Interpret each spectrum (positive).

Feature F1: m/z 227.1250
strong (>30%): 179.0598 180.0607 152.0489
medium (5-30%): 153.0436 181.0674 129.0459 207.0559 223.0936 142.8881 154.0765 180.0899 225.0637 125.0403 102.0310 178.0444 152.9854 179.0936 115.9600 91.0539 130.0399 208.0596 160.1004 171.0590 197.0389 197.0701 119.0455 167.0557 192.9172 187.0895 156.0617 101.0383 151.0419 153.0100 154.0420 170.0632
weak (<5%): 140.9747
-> Formula: undetermined. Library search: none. It comes off at 4.8 min.

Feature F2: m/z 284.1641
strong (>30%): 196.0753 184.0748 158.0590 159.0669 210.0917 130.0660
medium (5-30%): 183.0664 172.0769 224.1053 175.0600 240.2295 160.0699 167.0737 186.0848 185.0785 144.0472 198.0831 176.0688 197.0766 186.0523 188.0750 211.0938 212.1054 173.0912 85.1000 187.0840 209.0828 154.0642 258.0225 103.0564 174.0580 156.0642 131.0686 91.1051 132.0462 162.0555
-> Formula candidates: C18H22NO2+, score 0.91. If right, neutral C18H21NO2, [M+H]+. If C18H22NO2+: peaks explained: 224.1053 C15H14NO+, 212.1054 C14H14NO+, 210.0917 C14H12NO+, 196.0753 C13H10NO+, 184.0748 C12H10NO+, 162.0555 C9H8NO2+, 158.0590 C10H8NO+, 154.0642 C11H8N+, 130.0660 C9H8N+, 85.1000 C6H13+. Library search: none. It comes off at 5.8 min.

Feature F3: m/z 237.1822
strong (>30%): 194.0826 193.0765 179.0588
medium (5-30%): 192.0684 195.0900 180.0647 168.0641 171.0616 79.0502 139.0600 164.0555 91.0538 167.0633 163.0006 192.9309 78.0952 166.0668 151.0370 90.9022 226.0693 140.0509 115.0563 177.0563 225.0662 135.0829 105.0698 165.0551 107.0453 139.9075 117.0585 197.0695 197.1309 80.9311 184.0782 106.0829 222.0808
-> Formula: undetermined. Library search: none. It comes off at 5.9 min.

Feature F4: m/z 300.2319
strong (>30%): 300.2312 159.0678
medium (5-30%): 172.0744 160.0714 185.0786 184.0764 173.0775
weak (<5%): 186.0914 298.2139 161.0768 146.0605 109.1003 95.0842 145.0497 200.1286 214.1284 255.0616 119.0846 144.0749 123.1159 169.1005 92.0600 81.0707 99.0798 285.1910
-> Tentatively 2-Undecyl-4(1H)-quinolinone, CCCCCCCCCCCc1cc(=O)c2ccccc2[nH]1 or a related isomer (C20H29NO, [M+H]+). Class: Quinolines and derivatives. Estimated probability 0.64. It comes off at 7.0 min.
Fragment ions: 81.0707: C6H9+; 95.0842: C7H11+; 99.0798: C6H11O+; 109.1003: C8H13+; 119.0846: C9H11+; 123.1159: C9H15+; 146.0605: C9H8NO+; 159.0678: C10H9NO+•; 169.1005: C13H13+; 172.0744: C11H10NO+; 186.0914: C12H12NO+; 300.2312: precursor
Possible structures for C20H29NO [M+H]+ (probability): 2-Undecyl-4(1H)-quinolinone, CCCCCCCCCCCc1cc(=O)c2ccccc2[nH]1 (0.64); not listed (0.36)

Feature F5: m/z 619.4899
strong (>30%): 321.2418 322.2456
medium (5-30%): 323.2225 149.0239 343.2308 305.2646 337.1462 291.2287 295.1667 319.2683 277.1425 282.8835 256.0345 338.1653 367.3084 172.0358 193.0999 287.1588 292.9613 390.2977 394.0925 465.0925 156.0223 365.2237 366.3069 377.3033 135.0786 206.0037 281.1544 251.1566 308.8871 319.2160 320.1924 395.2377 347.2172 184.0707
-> Tentative composition C38H67O6+. A better scan would help confirm this. It comes off at 7.8 min.

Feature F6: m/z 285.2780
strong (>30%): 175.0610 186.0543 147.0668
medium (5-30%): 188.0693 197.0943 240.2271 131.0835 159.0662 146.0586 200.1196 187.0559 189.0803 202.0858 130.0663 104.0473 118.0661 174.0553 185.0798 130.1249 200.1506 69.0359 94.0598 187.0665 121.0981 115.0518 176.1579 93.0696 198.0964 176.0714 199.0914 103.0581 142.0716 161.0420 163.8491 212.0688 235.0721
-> Formula: undetermined. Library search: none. It comes off at 9.8 min.

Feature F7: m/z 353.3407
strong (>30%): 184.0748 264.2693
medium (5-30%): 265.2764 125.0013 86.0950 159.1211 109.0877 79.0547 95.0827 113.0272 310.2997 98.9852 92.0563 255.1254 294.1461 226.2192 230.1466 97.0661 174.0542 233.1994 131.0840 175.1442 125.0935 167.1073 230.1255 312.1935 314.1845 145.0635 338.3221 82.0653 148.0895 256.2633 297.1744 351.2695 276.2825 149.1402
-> By mass alone: 149.1402 C5H17N4O+, 86.0950 C5H12N+, 82.0653 C5H8N+, 79.0547 C6H7+. Formula: undetermined. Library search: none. It comes off at 10.1 min.

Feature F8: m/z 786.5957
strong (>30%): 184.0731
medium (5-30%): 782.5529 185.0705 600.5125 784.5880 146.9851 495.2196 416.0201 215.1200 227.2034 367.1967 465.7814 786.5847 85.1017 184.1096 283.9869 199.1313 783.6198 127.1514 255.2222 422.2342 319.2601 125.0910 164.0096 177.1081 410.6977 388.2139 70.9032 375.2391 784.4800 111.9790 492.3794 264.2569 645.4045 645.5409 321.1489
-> Tentative composition C44H85NO8P+. Estimated probability 0.58. It comes off at 10.4 min.
Fragment ions: 85.1017: C6H13+; 146.9851: C4H4O4P+; 164.0096: C4H7NO4P+; 184.0731: C5H15NO4P+; 184.1096: C6H19NO3P+; 199.1313: C11H19O3+; 319.2601: C21H35O2+; 321.1489: C21H21O3+; 388.2139: C22H30NO5+; 492.3794: C26H55NO5P+; 600.5125: C35H71NO4P+

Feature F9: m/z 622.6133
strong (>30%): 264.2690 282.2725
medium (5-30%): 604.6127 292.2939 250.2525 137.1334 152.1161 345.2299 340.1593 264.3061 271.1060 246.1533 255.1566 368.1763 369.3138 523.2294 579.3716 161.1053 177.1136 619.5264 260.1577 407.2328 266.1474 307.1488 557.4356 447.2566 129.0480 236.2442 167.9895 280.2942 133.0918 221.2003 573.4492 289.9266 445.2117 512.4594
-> Tentative composition C40H80NO3+. Some main peaks are unassigned, so the spectrum may be mixed. It comes off at 10.5 min.

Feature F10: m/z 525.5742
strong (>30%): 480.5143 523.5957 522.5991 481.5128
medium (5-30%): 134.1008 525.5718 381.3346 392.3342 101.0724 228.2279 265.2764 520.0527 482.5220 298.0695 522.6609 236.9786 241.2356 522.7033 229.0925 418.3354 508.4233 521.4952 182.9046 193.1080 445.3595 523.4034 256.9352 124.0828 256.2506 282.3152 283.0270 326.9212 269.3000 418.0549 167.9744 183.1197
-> Precursor loses C2H7N to 480.5143. Formula: undetermined. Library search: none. It comes off at 13.2 min.

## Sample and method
Organism: Pseudomonas aeruginosa
Acquired on: maXis
Strain: PACF09
Treatment: bicarbonate
Study: Bicarbonate and Pseudomonas 3D
MassIVE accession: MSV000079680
